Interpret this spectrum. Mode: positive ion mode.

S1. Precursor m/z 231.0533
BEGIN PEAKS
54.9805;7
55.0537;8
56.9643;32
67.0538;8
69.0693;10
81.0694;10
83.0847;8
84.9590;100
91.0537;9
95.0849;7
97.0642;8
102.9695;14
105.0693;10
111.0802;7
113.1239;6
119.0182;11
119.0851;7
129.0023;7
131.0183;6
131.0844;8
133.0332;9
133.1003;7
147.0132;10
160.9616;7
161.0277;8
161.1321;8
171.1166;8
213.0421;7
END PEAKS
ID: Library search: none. No confident formula. Low-mass fragments fit 111.0802 C7H11O+, 97.0642 C6H9O+, 95.0849 C7H11+, 91.0537 C7H7+, 83.0847 C6H11+, 81.0694 C6H9+, 69.0693 C5H9+, 67.0538 C5H7+, 55.0537 C4H7+. RT = 640 s

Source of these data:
Species: Homo sapiens
MS platform: Orbitrap Fusion Lumos
Extract: cold ethanol protein precipitation
Method: C18 HSS T3, positive mode
Material: plasma (NIST SRM 1950)
Project: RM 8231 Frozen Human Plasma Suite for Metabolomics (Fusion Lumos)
